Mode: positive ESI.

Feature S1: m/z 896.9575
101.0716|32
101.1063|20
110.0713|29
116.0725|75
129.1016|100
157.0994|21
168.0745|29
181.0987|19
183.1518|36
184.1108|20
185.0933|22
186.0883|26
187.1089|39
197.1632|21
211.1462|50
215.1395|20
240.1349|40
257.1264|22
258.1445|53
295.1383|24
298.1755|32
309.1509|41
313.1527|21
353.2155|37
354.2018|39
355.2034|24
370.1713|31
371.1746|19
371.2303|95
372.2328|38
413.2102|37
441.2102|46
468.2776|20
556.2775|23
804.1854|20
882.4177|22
Fragments with one fitting formula: 116.0725 C5H10NO2+, 101.1063 C5H13N2+, 101.0716 C4H9N2O+. Formula: undetermined. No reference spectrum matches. It comes off at 3.4 min.

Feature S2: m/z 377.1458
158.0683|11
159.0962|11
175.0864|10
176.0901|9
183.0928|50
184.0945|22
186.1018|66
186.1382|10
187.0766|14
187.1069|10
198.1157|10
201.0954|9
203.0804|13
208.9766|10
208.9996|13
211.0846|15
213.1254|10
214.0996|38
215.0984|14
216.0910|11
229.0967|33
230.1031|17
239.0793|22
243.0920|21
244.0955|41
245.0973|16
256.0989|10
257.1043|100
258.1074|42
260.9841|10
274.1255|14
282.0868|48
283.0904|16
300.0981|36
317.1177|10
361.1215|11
Composition C17H21N4O6+; not identified further. This scan alone may not settle the call. Estimated probability 0.97. It comes off at 3.5 min.
Candidates for C17H20N4O6 [M+H]+, with the chance of each: Riboflavin, Cc1cc2nc3c(=O)[nH]c(=O)nc-3n(CC(O)C(O)C(O)CO)c2cc1C (0.33) | something else (0.67)
Peak formulas, by exact mass: m/z 175.0864 C10H11N2O+ | m/z 183.0928 C12H11N2+ (loss of C5H10N2O6) | m/z 186.1018 C11H12N3+ (loss of C6H9NO6) | m/z 187.0766 C12H11O2+ (loss of C5H10N4O4) | m/z 203.0804 C11H11N2O2+ (loss of C6H10N2O4) | m/z 213.1254 C10H17N2O3+ (loss of C7H4N2O3) | m/z 229.0967 C13H13N2O2+ (loss of C4H8N2O4) | m/z 230.1031 C10H16NO5+ (loss of C7H5N3O) | m/z 239.0793 C9H11N4O4+ (loss of C8H10O2) | m/z 256.0989 C15H14NO3+ (loss of C2H7N3O3) | m/z 282.0868 C15H12N3O3+ (loss of C2H9NO3) | m/z 300.0981 C15H14N3O4+ (loss of C2H7NO2)

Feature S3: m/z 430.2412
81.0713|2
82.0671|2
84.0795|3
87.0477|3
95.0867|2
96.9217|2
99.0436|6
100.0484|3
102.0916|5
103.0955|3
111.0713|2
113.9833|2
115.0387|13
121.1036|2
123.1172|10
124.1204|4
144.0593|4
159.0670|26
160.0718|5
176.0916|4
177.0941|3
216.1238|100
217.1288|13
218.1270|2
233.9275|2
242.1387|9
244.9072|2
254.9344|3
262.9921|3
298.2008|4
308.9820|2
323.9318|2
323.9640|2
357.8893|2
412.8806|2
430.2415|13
Likely COC(=O)CCC(=O)OCCN1C(C)(C)CC(OC(=O)CCC(=O)OC)CC1(C)C (C21H35NO8, [M+H]+). Estimated probability 0.76. It comes off at 3.5 min.
Candidates for C21H35NO8 [M+H]+, with the chance of each: COC(=O)CCC(=O)OCCN1C(C)(C)CC(OC(=O)CCC(=O)OC)CC1(C)C (0.76) | something else (0.24)
Peak formulas, by exact mass: m/z 99.0436 C5H7O2+ | m/z 102.0916 C5H12NO+ | m/z 115.0387 C5H7O3+ | m/z 123.1172 C9H15+ | m/z 159.0670 C7H11O4+ | m/z 176.0916 C7H14NO4+ | m/z 216.1238 C10H18NO4+ | m/z 242.1387 C12H20NO4+ (loss of C9H16O4) | m/z 430.2415 C21H36NO8+ (precursor)

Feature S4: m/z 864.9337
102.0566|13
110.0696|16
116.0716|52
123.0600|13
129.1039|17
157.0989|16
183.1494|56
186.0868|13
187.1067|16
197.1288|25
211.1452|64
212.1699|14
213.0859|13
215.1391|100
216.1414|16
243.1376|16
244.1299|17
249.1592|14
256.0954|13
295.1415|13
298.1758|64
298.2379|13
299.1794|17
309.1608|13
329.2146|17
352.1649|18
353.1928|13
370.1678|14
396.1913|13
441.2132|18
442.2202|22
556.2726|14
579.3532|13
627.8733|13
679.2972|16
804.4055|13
Fragments with one fitting formula: 129.1039 C6H13N2O+, 116.0716 C5H10NO2+, 102.0566 C4H8NO2+. Formula: undetermined. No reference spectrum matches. It comes off at 3.6 min.

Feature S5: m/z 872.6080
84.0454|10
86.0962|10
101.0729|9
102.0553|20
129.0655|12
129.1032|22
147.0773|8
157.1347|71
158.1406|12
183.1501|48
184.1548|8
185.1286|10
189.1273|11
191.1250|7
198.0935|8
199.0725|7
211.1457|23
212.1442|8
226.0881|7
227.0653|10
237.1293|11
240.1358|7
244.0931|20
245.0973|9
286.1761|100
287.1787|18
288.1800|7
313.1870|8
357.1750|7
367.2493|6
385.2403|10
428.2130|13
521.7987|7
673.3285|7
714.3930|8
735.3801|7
Fragments with one fitting formula: 102.0553 C4H8NO2+, 86.0962 C5H12N+, 84.0454 C4H6NO+. Formula: undetermined. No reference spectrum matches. It comes off at 3.8 min.

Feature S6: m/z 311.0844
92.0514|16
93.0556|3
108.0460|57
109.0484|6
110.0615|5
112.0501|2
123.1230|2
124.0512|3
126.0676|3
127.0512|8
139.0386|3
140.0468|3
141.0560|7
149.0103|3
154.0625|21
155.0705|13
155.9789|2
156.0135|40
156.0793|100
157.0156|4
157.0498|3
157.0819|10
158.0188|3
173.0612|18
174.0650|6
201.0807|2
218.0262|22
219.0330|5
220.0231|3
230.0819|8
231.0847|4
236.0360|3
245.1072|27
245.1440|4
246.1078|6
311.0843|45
[M+H]+ of C12H14N4O4S; a weak lead is Sulfadimethoxine, COc1cc(NS(=O)(=O)c2ccc(N)cc2)nc(OC)n1 or something close to it. This scan alone may not settle the call. Estimated probability 0.63. It comes off at 4.1 min.
Candidates for C12H14N4O4S [M+H]+, with the chance of each: Sulfadimethoxine, COc1cc(NS(=O)(=O)c2ccc(N)cc2)nc(OC)n1 (0.44) | Sulfadoxine, COc1ncnc(NS(=O)(=O)c2ccc(N)cc2)c1OC (0.12) | sulphamoprine, COc1cc(OC)nc(NS(=O)(=O)c2ccc(N)cc2)n1 (0.04) | something else (0.40)
Peak formulas, by exact mass: m/z 92.0514 C6H6N+ | m/z 108.0460 C6H6NO+ | m/z 110.0615 C6H8NO+ | m/z 127.0512 C5H7N2O2+ (loss of C7H8N2O2S) | m/z 141.0560 C7H9O3+ (loss of C5H6N4OS) | m/z 154.0625 C6H8N3O2+ (loss of C6H7NO2S) | m/z 155.0705 C8H11O3+ (loss of C4H4N4OS) | m/z 219.0330 C9H7N4OS+ (loss of C3H8O3) | m/z 311.0843 C12H15N4O4S+ (precursor)

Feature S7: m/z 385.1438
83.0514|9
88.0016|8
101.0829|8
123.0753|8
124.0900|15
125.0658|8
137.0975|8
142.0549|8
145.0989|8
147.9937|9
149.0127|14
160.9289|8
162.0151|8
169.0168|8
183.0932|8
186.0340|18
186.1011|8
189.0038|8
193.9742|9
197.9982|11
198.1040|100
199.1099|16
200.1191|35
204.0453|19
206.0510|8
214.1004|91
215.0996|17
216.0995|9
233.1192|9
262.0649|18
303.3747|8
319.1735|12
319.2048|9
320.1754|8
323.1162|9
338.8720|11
C18H21N6O2S+; most likely C18H20N6O2S as [M+H]+. No structure assigned. This scan alone may not settle the call. Estimated probability 0.75. It comes off at 4.6 min.
Candidates for C18H20N6O2S [M+H]+, with the chance of each: Cc1cc(C)nc(Nc2ccc(S(=O)(=O)Nc3nc(C)cc(C)n3)cc2)n1 (in silico) (0.14) | something else (0.86)
Peak formulas, by exact mass: m/z 137.0975 C9H13O+ | m/z 145.0989 C6H13N2O2+ | m/z 169.0168 C5H5N4OS+ | m/z 186.1011 C11H12N3+ (loss of C7H9N3O2S) | m/z 200.1191 C12H14N3+ (loss of C6H7N3O2S) | m/z 206.0510 C8H8N5S+ (loss of C10H13NO2) | m/z 214.1004 C9H16N3OS+ (loss of C9H5N3O) | m/z 262.0649 C12H12N3O2S+ (loss of C6H9N3)

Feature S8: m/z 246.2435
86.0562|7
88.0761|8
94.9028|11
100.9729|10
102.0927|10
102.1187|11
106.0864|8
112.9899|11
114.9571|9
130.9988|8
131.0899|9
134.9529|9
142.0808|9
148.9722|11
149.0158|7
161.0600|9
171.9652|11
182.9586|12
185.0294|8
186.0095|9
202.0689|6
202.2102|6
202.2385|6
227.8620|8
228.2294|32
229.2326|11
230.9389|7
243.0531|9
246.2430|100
Best ion formula, uncertain: C14H32NO2+. It comes off at 4.7 min.

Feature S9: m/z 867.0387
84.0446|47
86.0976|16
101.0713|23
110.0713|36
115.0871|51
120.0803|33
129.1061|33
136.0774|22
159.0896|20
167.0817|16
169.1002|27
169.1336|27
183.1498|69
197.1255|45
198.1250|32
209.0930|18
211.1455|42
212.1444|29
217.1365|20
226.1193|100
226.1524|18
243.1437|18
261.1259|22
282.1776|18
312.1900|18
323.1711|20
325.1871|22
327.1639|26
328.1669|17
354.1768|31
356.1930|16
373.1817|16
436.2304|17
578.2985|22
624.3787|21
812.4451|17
Fragments with one fitting formula: 115.0871 C5H11N2O+, 101.0713 C4H9N2O+, 86.0976 C5H12N+. Possible markers: 86.0976 (leucine or isoleucine immonium). Formula: undetermined. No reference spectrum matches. It comes off at 5.0 min.

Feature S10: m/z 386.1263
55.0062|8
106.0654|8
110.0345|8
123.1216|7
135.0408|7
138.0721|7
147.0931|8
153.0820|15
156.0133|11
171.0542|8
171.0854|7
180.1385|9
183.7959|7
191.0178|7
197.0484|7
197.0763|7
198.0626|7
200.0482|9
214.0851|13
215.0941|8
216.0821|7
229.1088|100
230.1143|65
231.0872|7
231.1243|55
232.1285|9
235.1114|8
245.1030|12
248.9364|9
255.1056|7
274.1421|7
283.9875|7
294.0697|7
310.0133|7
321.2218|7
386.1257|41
C18H20N5O3S+; most likely C18H19N5O3S as [M+H]+. No structure assigned. This scan alone may not settle the call. Estimated probability 0.71. It comes off at 5.0 min.
Peak formulas, by exact mass: m/z 106.0654 C7H8N+ | m/z 110.0345 C4H4N3O+ | m/z 147.0931 C9H11N2+ | m/z 156.0133 C6H6NO2S+ | m/z 171.0854 C9H15OS+ | m/z 191.0178 C10H7O2S+ (loss of C8H13N5O) | m/z 197.0484 C7H9N4OS+ (loss of C11H11NO2) | m/z 197.0763 C9H13N2OS+ (loss of C9H7N3O2) | m/z 198.0626 C6H8N5O3+ (loss of C12H12S) | m/z 215.0941 C11H11N4O+ (loss of C7H9NO2S) | m/z 229.1088 C12H13N4O+ (loss of C6H7NO2S) | m/z 231.0872 C11H11N4O2+ (loss of C7H9NOS) | m/z 231.1243 C12H15N4O+ (loss of C6H5NO2S) | m/z 245.1030 C12H13N4O2+ (loss of C6H7NOS) | m/z 294.0697 C16H12N3OS+ (loss of C2H8N2O2) | m/z 386.1257 C18H20N5O3S+ (precursor)

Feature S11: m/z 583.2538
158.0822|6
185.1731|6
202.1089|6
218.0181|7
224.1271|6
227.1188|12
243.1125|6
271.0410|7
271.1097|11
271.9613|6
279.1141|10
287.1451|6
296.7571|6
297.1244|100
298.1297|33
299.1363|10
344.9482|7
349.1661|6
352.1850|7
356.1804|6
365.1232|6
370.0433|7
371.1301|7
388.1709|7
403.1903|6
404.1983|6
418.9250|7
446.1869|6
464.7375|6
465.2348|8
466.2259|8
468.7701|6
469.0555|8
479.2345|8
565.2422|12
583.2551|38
Best ion formula, uncertain: C33H35N4O6+. Estimated probability 0.84. It comes off at 5.2 min.
Peak formulas, by exact mass: m/z 158.0822 C7H12NO3+ | m/z 202.1089 C9H16NO4+ | m/z 227.1188 C14H15N2O+ | m/z 243.1125 C14H15N2O2+ | m/z 279.1141 C17H15N2O2+ | m/z 287.1451 C21H19O+ | m/z 297.1244 C17H17N2O3+ | m/z 299.1363 C12H19N4O5+ | m/z 356.1804 C16H26N3O6+ | m/z 365.1232 C19H17N4O4+ | m/z 371.1301 C24H19O4+ | m/z 388.1709 C28H22NO+ (loss of C5H13N3O5) | m/z 446.1869 C29H24N3O2+ (loss of C4H11NO4) | m/z 466.2259 C27H32NO6+ (loss of C6H3N3) | m/z 565.2422 C33H33N4O5+ (loss of H2O) | m/z 583.2551 C33H35N4O6+ (precursor)

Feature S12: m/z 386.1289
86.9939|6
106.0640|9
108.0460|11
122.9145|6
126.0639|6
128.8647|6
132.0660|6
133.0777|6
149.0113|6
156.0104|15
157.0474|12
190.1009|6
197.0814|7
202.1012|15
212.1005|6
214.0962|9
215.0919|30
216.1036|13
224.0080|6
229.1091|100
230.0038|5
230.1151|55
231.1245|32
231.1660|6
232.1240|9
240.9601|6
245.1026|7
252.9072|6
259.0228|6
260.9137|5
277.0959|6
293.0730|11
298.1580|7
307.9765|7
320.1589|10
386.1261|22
C18H20N5O3S+; most likely C18H19N5O3S as [M+H]+. No structure assigned. Estimated probability 0.84. It comes off at 5.6 min.
Candidates for C18H19N5O3S [M+H]+, with the chance of each: COc1ccc(C)c(Nc2nccnc2NS(=O)(=O)c2cccc(N)c2)c1 (0.16) | something else (0.84)
Peak formulas, by exact mass: m/z 106.0640 C7H8N+ | m/z 108.0460 C6H6NO+ | m/z 132.0660 C5H10NO3+ | m/z 133.0777 C8H9N2+ | m/z 197.0814 C11H9N4+ (loss of C7H11NO3S) | m/z 215.0919 C11H11N4O+ (loss of C7H9NO2S) | m/z 229.1091 C12H13N4O+ (loss of C6H7NO2S) | m/z 231.1245 C12H15N4O+ (loss of C6H5NO2S) | m/z 245.1026 C12H13N4O2+ (loss of C6H7NOS) | m/z 277.0959 C17H13N2O2+ (loss of CH7N3OS) | m/z 298.1580 C17H20N3O2+ (loss of CN2OS) | m/z 386.1261 C18H20N5O3S+ (precursor)

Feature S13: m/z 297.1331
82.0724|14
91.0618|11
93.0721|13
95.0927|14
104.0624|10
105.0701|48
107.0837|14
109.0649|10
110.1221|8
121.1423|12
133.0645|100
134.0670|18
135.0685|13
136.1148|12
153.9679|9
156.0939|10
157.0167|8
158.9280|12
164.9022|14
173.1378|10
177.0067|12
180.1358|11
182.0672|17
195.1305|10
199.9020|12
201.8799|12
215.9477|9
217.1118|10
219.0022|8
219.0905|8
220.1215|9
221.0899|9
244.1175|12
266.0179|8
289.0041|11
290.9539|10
Best ion formula, uncertain: C15H21O6+. This scan alone may not settle the call. Much of the strong signal is not assigned to this ion. It comes off at 5.7 min.

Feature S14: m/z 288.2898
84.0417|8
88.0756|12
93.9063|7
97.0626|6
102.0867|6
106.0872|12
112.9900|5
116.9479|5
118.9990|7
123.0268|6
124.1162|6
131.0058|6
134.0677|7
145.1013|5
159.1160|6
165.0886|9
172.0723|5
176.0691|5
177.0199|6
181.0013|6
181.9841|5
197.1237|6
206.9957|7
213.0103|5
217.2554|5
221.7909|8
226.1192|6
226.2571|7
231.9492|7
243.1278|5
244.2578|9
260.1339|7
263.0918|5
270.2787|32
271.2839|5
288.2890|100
Best ion formula, uncertain: C17H38NO2+. It comes off at 5.7 min.

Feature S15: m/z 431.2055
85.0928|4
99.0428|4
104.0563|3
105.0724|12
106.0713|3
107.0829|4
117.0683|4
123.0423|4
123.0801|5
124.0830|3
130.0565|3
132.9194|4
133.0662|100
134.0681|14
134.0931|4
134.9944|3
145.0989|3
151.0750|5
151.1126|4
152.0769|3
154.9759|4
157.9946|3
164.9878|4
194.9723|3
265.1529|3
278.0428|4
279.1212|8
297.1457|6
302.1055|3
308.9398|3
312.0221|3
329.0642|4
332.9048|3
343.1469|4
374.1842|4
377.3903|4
Best ion formula, uncertain: C24H31O7+. This scan alone may not settle the call. Estimated probability 0.70. It comes off at 5.7 min.
Peak formulas, by exact mass: m/z 123.0801 C8H11O+ | m/z 133.0662 C9H9O+ | m/z 151.0750 C9H11O2+ | m/z 279.1212 C15H19O5+ (loss of C9H12O2)

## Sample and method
Organism: Homo sapiens
Instrument: maXis
Material: breast milk
Method: RPLC positive mode, maXis impact HD
Title: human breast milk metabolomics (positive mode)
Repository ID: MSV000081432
